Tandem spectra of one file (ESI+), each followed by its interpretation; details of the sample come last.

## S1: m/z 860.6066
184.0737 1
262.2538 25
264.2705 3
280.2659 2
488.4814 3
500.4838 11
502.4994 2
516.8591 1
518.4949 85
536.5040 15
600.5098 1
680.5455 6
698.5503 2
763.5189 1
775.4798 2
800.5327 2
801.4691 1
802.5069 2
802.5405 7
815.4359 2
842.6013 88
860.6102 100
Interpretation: Tentatively the lipid Hex2Cer 34:2;O2 (C46H85NO13, [M+H]+). Estimated probability 0.82. Retention time: 321 s.
Fragment ions: 860.6102 precursor; 842.6013 C46H84NO12+; 680.5455 C40H74NO7+; 536.5040 C34H66NO3+; 518.4949 C34H64NO2+; 500.4838 C34H62NO+; 262.2538 C18H32N+

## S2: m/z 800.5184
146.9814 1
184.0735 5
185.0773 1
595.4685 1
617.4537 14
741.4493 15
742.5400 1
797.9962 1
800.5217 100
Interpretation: Tentatively the lipid PC 36:6 (C44H76NO8P, [M+Na]+). Estimated probability 0.60. Retention time: 326 s.
Fragment ions: 800.5217 precursor; 741.4493 C41H67NaO8P+; 146.9814 C2H5NaO4P+

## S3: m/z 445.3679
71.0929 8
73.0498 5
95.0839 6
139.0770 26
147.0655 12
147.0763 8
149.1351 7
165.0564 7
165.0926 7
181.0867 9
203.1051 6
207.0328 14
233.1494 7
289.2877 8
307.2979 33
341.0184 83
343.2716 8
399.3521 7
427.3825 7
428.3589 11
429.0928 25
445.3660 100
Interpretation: Ion formula probably C29H49O3+. A better scan would help confirm this. Retention time: 330 s.

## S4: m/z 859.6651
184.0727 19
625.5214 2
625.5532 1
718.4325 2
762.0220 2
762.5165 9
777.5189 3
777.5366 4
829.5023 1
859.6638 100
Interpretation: Probably SM 46:7;O2, C51H91N2O6P, as [M+H]+. A better scan would help confirm this. Estimated probability 0.73. Retention time: 331 s.
Fragment ions: 859.6638 precursor; 184.0727 C5H15NO4P+

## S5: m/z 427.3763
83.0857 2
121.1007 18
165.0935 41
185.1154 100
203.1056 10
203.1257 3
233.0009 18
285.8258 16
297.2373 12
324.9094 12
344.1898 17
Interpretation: Ion formula probably C26H51O4+. Some main peaks are unassigned, so the spectrum may be mixed. Retention time: 332 s.

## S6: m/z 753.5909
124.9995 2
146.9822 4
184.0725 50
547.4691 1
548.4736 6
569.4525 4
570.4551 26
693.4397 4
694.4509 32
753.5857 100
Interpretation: Likely formula C43H81N2O6P ([M+H]+, ion C43H82N2O6P+). Estimated probability 0.82. Retention time: 337 s.
Fragment ions: 753.5857 precursor; 184.0725 C5H15NO4P+

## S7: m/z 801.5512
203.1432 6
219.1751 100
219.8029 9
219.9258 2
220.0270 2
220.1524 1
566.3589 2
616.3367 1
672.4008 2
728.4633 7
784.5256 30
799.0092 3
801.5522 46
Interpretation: [M+NH4]+ of C48H69N3O6; best candidate, uncertain: Irganox 3114, CC(C)(C)c1cc(Cn2c(=O)n(Cc3cc(C(C)(C)C)c(O)c(C(C)(C)C)c3)c(=O)n(Cc3cc(C(C)(C)C)c(O)c(C(C)(C)C)c3)c2=O)cc(C(C)(C)C)c1O. Estimated probability 0.66. Retention time: 338 s.
Fragment ions: 801.5522 precursor; 784.5256 C48H70N3O6+; 728.4633 C44H62N3O6+; 219.1751 C15H23O+; 203.1432 C14H19O+
Possible structures for C48H69N3O6 [M+NH4]+ (probability): 0.66 Irganox 3114, CC(C)(C)c1cc(Cn2c(=O)n(Cc3cc(C(C)(C)C)c(O)c(C(C)(C)C)c3)c(=O)n(Cc3cc(C(C)(C)C)c(O)c(C(C)(C)C)c3)c2=O)cc(C(C)(C)C)c1O; 0.34 none of these

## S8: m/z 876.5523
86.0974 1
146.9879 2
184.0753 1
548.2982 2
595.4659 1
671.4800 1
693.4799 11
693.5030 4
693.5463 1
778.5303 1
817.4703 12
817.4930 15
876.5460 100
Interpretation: Ion formula probably C50H80NNaO8P+. A better scan would help confirm this. Retention time: 341 s.

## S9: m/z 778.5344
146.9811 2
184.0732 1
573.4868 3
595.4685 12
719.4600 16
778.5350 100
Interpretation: Ion formula probably C42H78NNaO8P+. Likely class: Glycerophospholipids. Estimated probability 0.51. Retention time: 343 s.
Fragment ions: 778.5350 precursor; 719.4600 C39H69NaO8P+; 146.9811 C2H5NaO4P+

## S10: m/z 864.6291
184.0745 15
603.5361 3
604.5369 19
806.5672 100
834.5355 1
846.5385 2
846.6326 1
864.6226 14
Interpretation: Ion formula probably C46H88NO13+. What was isolated is the M+2 isotope of that ion. Retention time: 357 s.

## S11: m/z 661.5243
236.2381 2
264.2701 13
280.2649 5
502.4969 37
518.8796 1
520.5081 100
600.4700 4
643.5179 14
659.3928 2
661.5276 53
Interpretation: Probably PE-Cer 34:1;O2, C36H73N2O6P, as [M+H]+. Estimated probability 0.73. Retention time: 357 s.
Fragment ions: 661.5276 precursor; 643.5179 C36H72N2O5P+; 520.5081 C34H66NO2+; 502.4969 C34H64NO+; 280.2649 C18H34NO+

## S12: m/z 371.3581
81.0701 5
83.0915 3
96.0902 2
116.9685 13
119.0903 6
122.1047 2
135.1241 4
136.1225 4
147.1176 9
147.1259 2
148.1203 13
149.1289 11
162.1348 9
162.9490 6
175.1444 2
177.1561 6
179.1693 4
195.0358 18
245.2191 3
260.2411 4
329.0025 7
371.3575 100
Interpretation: By mass alone: 147.1176 C11H15+, 81.0701 C6H9+. Formula: undetermined. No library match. Retention time: 359 s.

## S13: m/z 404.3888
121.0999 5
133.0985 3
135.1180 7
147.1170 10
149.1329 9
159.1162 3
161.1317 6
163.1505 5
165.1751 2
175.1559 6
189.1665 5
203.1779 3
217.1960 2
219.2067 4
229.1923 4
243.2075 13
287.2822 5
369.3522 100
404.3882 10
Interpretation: Neutral losses: H2O + NH3 to 369.3522. Formula candidates: C27H50NO+ (score 0.81, explains 45%). If right, neutral C27H49NO, [M+H]+. Under C27H50NO+: peaks explained: 369.3522 C27H45+, 161.1317 C12H17+, 149.1329 C11H17+, 147.1170 C11H15+. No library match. Retention time: 360 s.

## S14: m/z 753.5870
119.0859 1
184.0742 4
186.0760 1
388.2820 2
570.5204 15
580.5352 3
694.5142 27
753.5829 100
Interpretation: Neutral losses: C3H9N to 694.5142. Formula candidates: C43H82N2O6P+ (score 0.13, explains 100%). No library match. Retention time: 393 s.

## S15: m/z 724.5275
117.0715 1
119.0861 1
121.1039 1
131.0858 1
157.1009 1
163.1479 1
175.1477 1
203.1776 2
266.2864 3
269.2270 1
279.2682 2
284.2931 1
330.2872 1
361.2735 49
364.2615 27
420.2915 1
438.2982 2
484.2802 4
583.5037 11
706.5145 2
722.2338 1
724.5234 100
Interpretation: Tentatively the lipid PE O-36:5 (C41H74NO7P, [M+H]+). Estimated probability 0.59. Retention time: 397 s.
Fragment ions: 724.5234 precursor; 484.2802 C25H43NO6P+; 361.2735 C23H37O3+; 279.2682 C19H35O+

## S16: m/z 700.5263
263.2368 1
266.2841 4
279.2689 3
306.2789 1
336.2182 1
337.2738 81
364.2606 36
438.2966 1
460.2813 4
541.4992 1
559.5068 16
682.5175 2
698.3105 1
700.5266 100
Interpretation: Tentatively the lipid PE O-34:3 (C39H74NO7P, [M+H]+). Estimated probability 0.58. Retention time: 403 s.
Fragment ions: 700.5266 precursor; 559.5068 C37H67O3+; 460.2813 C23H43NO6P+; 364.2606 C18H39NO4P+; 337.2738 C21H37O3+; 266.2841 C18H36N+

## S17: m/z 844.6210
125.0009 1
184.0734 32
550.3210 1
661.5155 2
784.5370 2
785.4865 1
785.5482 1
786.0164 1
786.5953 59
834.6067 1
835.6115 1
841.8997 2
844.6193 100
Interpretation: Likely formula C48H88NO7P ([M+Na]+, ion C48H88NNaO7P+). Likely class: Glycerophospholipids. Estimated probability 0.80. Retention time: 404 s.
Fragment ions: 844.6193 precursor; 786.5953 C48H83O6P+•

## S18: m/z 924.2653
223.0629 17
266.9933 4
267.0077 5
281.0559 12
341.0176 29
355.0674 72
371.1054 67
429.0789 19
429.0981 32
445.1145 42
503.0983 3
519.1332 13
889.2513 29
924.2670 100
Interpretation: Likely siloxane background ion. Estimated probability 0.95. Retention time: 406 s.

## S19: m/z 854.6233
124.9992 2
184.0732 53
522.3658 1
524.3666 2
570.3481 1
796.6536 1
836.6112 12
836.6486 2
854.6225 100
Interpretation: Probably PC 40:4;O, C48H88NO9P, as [M+H]+. A better scan would help confirm this. Estimated probability 0.75. Retention time: 412 s.
Fragment ions: 854.6225 precursor; 184.0732 C5H15NO4P+

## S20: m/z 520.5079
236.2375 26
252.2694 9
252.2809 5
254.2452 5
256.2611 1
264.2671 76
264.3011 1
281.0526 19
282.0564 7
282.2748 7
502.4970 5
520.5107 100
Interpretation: Ion formula probably C34H66NO2+. This ion alone may not settle the call. Retention time: 412 s.

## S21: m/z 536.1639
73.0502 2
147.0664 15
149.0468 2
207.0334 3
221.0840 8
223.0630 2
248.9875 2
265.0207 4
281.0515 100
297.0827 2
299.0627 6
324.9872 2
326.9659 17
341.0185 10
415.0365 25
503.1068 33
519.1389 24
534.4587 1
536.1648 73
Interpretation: Likely siloxane background ion. Estimated probability 0.95. Retention time: 413 s.

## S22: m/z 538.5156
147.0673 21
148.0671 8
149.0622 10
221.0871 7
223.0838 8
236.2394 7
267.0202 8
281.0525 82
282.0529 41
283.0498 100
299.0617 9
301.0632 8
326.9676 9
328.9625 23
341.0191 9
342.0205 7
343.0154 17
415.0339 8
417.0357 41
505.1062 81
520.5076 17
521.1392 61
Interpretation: The ion is C34H68NO3+. Some main peaks are unassigned, so the spectrum may be mixed. Retention time: 413 s.

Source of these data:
Sample origin: Homo sapiens
Run details: method: QTOF positive mode; material: plasma
Title: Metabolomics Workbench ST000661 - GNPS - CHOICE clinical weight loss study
